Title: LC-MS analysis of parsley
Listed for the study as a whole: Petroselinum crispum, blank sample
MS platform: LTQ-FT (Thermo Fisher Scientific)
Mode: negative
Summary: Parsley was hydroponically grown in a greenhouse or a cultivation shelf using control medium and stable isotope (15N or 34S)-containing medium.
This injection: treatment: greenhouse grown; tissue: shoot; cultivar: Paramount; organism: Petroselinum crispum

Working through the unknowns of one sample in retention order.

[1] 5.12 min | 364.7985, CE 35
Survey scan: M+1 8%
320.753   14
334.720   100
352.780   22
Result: Reads as inorganic or metal-containing ion. Confidence 0.65.

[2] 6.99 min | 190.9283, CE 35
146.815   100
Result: Reads as inorganic or metal-containing ion. Confidence 0.65. The spectrum may be mixed.

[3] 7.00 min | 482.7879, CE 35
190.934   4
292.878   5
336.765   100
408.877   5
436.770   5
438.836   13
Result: Reads as inorganic or metal-containing ion. Confidence 0.65.

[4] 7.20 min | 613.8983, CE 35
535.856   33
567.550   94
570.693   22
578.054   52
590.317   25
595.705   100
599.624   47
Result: Reads as inorganic or metal-containing ion. Confidence 0.65.

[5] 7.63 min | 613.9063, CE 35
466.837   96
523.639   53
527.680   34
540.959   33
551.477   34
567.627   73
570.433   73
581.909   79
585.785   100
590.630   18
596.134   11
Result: Reads as inorganic or metal-containing ion. Confidence 0.65. The spectrum may be mixed.

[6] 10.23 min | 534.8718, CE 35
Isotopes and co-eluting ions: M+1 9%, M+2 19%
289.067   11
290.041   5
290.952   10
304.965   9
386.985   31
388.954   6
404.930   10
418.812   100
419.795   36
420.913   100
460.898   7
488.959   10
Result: Reads as inorganic or metal-containing ion. Confidence 0.65.

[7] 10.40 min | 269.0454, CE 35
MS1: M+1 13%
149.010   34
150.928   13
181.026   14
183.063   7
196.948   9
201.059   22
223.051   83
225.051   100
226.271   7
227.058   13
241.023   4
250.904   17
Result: Tentative composition C15H9O5-. This scan alone may not settle the call. Some main peaks are unassigned, so the spectrum may be mixed.

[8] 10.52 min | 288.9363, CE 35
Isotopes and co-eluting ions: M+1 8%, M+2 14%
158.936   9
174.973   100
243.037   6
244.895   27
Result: Reads as inorganic or metal-containing ion. Confidence 0.65.

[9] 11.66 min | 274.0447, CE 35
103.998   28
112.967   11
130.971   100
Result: Reads as inorganic or metal-containing ion. Confidence 0.65.

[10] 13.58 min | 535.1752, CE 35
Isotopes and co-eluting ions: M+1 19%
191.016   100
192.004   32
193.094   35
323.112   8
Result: Tentative formulas, best first: C25H31N2O9S- 0.19.

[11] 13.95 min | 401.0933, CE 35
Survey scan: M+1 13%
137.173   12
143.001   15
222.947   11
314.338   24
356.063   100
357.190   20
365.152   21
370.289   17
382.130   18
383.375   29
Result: Tentative formulas, best first: C20H19Cl2N4O- 0.11.

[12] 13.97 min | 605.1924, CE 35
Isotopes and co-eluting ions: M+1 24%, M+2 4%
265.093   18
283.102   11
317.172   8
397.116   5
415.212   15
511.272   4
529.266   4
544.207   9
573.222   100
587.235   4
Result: Tentative formulas, best first: C27H33N4O10S- 0.16.

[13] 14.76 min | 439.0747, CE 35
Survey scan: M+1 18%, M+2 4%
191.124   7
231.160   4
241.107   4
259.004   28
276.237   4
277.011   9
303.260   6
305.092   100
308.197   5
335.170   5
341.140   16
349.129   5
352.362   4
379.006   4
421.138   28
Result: Tentative formulas, best first: C17H19N4O6S2- 0.14.

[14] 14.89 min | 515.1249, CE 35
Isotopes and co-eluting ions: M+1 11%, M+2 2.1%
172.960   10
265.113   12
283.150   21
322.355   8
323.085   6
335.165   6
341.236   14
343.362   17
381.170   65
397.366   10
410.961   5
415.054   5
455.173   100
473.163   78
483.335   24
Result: Tentative composition C18H27O17-. This ion alone may not settle the call. Some main peaks are unassigned, so the spectrum may be mixed.

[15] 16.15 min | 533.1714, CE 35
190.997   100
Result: Tentative formulas, best first: C30H27F2N2O3S- 0.46. The spectrum may be mixed.

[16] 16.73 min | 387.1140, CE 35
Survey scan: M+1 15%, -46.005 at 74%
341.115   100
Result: Tentative composition C13H23O13-. Some main peaks are unassigned, so the spectrum may be mixed.

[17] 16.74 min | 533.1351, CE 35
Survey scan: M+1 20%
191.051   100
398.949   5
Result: Tentative formulas, best first: C31H21N2O7- 0.16.

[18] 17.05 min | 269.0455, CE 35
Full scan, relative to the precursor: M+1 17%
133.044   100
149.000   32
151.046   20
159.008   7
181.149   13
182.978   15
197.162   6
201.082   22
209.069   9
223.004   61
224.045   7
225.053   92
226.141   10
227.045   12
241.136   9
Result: Tentative composition C15H9O5-.

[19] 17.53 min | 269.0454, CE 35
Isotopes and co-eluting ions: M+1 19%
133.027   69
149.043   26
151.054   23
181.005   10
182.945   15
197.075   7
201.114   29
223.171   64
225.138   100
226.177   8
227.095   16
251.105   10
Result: Tentative composition C15H9O5-. Some main peaks are unassigned, so the spectrum may be mixed.

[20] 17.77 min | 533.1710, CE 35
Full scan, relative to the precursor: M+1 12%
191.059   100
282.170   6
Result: Tentative formulas, best first: C24H29N4O8S- 0.10.

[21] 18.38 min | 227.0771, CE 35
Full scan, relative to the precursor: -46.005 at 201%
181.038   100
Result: Tentative composition C7H15O8-. This ion alone may not settle the call. Some main peaks are unassigned, so the spectrum may be mixed.

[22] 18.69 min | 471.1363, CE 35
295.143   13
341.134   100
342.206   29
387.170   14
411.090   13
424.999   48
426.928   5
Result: Tentative composition C17H27O15-. This ion alone may not settle the call. Some main peaks are unassigned, so the spectrum may be mixed. The spectrum may be mixed.

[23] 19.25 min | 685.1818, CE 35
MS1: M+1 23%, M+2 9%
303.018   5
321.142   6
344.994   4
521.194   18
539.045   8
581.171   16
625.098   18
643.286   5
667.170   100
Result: Tentative formulas, best first: C29H35FN2O14P- 0.64. If right, neutral C29H36FN2O14P, [M-H]-. Under C29H35FN2O14P-: fragment formulas: 667.170 C29H33FN2O13P-, 581.171 C26H31FN2O10P-. Precursor loses H2O to 667.170.

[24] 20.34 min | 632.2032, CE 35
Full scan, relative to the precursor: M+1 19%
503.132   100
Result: [M-H]- of C23H39NO19; a weak lead is Glycan 3'-Sialyllactose, CC(=O)NC1C(O)CC(OC2C(O)C(CO)OC(OC3C(CO)OC(O)C(O)C3O)C2O)(C(=O)O)OC1C(O)C(O)CO or something close to it. Confidence 0.64.
Candidates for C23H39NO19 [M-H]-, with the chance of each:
0.32 Glycan 3'-Sialyllactose, CC(=O)NC1C(O)CC(OC2C(O)C(CO)OC(OC3C(CO)OC(O)C(O)C3O)C2O)(C(=O)O)OC1C(O)C(O)CO
0.68 other

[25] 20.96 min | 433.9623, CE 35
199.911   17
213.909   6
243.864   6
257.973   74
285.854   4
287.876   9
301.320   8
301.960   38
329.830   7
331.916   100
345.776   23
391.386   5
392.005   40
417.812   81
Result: Reads as inorganic or metal-containing ion. Confidence 0.65. The spectrum may be mixed.
